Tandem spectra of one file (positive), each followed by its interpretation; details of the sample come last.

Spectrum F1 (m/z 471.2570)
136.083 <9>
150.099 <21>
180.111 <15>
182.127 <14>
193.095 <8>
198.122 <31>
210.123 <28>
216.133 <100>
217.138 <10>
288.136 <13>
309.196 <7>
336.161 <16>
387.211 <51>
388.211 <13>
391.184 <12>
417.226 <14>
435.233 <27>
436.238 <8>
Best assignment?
Neutral losses: 2 H2O to 435.233, 3 H2O to 417.226. No formula scored well. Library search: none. RT = 185 s

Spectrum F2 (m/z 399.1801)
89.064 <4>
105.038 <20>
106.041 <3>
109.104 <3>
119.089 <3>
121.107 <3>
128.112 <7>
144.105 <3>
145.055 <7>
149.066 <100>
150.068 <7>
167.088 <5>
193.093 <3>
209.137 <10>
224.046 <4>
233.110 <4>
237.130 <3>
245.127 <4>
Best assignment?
Best ion formula, uncertain: C23H27O6+. This scan alone may not settle the call. Much of the strong signal is not assigned to this ion. RT = 270 s

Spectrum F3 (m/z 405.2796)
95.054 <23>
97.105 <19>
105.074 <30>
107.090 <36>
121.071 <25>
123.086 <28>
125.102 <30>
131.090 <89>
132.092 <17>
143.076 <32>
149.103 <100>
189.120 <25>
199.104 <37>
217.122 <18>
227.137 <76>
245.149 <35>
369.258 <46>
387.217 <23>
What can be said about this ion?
Neutral losses: 2 H2O to 369.258. No formula scored well. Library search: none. RT = 264 s

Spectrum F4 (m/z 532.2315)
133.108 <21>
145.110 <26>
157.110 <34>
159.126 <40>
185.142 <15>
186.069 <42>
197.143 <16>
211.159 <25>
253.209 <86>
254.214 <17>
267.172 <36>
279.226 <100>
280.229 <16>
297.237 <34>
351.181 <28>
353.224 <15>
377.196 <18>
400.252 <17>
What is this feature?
Candidate ion formulas, none certain: C24H39NO10P+ (score 0.14, explains 96%). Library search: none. RT = 207 s

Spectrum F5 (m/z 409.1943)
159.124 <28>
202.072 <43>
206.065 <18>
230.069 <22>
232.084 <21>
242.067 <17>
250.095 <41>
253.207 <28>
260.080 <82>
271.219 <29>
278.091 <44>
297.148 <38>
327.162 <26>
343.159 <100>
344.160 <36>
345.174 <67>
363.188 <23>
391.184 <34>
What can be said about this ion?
Neutral losses: H2O to 391.184, CH2O2 to 363.188. Candidate ion formulas, none certain: C21H27F2N2O4+ (score 0.86, explains 100%). The first would be C21H26F2N2O4 as [M+H]+. Assuming C21H27F2N2O4+: peaks explained: 391.184 C21H25F2N2O3+, 363.188 C20H25F2N2O2+, 327.162 C20H23O4+, 271.219 C18H27N2+. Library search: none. RT = 200 s

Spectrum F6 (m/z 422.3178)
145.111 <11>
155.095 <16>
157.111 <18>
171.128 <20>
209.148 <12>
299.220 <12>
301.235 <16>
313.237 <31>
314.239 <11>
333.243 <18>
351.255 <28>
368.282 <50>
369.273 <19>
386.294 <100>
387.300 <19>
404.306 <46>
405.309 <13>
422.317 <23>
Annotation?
Neutral losses: H2O to 404.306, 2 H2O to 386.294. No formula scored well. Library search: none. RT = 245 s

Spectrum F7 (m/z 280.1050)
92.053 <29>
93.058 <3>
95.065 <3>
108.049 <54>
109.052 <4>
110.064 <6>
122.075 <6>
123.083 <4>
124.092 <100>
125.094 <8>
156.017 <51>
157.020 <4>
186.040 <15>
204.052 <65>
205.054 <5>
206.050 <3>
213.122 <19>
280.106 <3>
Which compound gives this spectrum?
Candidate ion formulas, none certain: C14H13F3N3+ (score 0.26, explains 67%). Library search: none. RT = 152 s

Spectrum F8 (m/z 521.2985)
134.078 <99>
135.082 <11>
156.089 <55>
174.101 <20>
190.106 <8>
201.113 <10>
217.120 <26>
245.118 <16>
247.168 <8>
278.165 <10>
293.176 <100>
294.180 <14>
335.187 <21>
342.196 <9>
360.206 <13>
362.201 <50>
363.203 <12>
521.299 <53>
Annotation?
No formula scored well. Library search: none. RT = 196 s

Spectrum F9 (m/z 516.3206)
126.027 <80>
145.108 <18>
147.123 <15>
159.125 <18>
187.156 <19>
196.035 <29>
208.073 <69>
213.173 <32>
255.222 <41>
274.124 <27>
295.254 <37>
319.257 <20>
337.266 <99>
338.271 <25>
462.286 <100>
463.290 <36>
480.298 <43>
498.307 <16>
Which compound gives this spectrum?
Neutral losses: H2O to 498.307, 2 H2O to 480.298, 3 H2O to 462.286. No formula scored well. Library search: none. RT = 271 s

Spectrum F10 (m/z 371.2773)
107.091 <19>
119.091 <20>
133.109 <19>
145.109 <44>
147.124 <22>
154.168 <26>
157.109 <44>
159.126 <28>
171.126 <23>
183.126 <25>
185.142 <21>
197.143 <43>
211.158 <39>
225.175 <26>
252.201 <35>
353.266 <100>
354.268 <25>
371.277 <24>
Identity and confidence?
Neutral losses: H2O to 353.266. Candidate ion formulas, none certain: C17H35N6O3+ (score 0.51, explains 86%). The first would be C17H34N6O3 as [M+H]+. Assuming C17H35N6O3+: assigned ions: 353.266 C17H33N6O2+, 252.201 C9H26N5O3+, 157.109 C6H13N4O+, 147.124 C5H15N4O+, 145.109 C5H13N4O+, 133.109 C4H13N4O+. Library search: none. RT = 253 s

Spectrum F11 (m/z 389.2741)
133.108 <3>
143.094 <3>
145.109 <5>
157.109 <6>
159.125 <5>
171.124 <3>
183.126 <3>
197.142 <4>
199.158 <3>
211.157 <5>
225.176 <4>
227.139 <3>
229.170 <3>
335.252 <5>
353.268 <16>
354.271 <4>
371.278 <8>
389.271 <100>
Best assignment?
Best ion formula, uncertain: C24H37O4+. This scan alone may not settle the call. RT = 251 s

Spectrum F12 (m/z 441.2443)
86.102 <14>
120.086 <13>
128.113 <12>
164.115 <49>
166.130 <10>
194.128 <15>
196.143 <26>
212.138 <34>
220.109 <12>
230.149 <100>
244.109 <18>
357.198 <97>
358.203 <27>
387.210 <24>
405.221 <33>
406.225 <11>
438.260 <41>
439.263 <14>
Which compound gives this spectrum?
Neutral losses: 2 H2O to 405.221, 3 H2O to 387.210. No formula scored well. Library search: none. RT = 181 s

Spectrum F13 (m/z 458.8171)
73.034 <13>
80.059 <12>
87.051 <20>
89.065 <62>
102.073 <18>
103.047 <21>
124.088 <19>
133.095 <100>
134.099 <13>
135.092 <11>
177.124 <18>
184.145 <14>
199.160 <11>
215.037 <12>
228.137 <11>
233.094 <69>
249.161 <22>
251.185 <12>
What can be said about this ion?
No formula scored well. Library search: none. RT = 230 s

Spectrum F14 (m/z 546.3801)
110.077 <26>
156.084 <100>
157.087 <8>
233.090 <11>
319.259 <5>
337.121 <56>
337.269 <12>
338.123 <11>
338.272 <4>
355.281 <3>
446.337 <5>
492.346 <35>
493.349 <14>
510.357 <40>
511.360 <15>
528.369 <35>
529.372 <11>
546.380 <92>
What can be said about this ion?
Best ion formula, uncertain: C32H52NO6+. RT = 258 s

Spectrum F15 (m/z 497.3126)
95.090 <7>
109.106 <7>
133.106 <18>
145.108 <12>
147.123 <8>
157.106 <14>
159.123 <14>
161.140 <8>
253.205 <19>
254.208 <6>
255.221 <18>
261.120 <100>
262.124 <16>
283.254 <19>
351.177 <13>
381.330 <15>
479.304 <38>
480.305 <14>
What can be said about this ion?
Neutral losses: H2O to 479.304. By mass alone: 161.140 C6H17N4O+. No formula scored well. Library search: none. RT = 269 s

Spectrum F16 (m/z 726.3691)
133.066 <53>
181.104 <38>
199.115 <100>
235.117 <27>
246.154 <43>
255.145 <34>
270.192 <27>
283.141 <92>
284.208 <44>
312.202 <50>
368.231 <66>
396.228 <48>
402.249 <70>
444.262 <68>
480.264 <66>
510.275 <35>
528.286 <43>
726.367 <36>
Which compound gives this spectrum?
Candidate ion formulas, none certain: C33H60NO14S+ (score 0.23, explains 96%). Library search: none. RT = 151 s

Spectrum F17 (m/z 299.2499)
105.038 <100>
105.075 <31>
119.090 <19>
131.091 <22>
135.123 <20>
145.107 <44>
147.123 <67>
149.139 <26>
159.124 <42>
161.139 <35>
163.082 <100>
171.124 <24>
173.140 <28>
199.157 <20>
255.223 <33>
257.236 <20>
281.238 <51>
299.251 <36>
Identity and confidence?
Neutral losses: H2O to 281.238. By mass alone: 161.139 C6H17N4O+, 149.139 C5H17N4O+. No formula scored well. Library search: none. RT = 278 s

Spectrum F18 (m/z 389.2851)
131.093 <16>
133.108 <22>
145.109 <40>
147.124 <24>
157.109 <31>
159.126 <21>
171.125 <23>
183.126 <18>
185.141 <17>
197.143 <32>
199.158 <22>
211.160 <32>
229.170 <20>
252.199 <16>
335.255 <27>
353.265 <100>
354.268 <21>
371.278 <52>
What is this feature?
Neutral losses: 2 H2O to 353.265, 3 H2O to 335.255. By mass alone: 147.124 C5H15N4O+. Candidate ion formulas, none certain: C17H37N6O4+ (score 0.23, explains 96%). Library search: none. RT = 253 s

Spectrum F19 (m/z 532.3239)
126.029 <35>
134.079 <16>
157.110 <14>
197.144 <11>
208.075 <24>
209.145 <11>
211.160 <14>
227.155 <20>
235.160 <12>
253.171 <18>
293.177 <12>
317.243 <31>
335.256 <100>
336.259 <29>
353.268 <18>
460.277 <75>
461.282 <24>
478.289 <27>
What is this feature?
Neutral losses: 3 H2O to 478.289. No formula scored well. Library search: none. RT = 214 s

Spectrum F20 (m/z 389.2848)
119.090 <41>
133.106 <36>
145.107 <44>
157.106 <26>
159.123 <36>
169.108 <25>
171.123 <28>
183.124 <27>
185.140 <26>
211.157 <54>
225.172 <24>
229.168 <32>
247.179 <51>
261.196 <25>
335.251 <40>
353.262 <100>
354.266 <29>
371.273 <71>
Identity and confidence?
Neutral losses: H2O to 371.273, 2 H2O to 353.262, 3 H2O to 335.251. No formula scored well. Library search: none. RT = 274 s

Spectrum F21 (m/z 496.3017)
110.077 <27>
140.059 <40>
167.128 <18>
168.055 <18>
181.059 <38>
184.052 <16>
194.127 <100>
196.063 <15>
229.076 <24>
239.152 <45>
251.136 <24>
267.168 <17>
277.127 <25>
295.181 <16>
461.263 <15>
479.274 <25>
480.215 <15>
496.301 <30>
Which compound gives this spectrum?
Neutral losses: NH3 to 479.274, H2O + NH3 to 461.263. No formula scored well. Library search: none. RT = 194 s

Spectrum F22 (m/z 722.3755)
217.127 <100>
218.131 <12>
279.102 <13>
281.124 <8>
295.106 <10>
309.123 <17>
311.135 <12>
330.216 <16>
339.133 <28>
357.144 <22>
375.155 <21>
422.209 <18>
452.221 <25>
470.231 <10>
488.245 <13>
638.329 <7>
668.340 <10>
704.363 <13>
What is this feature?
Neutral losses: H2O to 704.363, 3 H2O to 668.340. No formula scored well. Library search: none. RT = 159 s

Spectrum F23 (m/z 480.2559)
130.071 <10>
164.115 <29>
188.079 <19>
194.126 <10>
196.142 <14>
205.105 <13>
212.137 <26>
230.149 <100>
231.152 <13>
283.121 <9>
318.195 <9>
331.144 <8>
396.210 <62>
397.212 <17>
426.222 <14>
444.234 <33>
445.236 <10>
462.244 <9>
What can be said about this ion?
Neutral losses: 2 H2O to 444.234, 3 H2O to 426.222. No formula scored well. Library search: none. RT = 175 s

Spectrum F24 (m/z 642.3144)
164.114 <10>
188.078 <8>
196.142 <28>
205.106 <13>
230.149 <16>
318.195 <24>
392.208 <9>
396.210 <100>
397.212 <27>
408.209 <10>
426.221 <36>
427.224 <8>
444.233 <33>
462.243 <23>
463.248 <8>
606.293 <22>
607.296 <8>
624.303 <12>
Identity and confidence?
Neutral losses: H2O to 624.303, 2 H2O to 606.293. No formula scored well. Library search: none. RT = 171 s

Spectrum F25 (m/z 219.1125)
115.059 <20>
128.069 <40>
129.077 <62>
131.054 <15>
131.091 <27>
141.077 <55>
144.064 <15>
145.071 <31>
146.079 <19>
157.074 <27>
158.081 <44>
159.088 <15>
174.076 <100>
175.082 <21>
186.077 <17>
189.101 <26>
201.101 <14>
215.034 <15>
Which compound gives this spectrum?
Neutral losses: H2O to 201.101, CH2O to 189.101. No formula scored well. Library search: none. RT = 189 s

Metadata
Sample origin: Homo sapiens
Mass spectrometer: maXis
Preparation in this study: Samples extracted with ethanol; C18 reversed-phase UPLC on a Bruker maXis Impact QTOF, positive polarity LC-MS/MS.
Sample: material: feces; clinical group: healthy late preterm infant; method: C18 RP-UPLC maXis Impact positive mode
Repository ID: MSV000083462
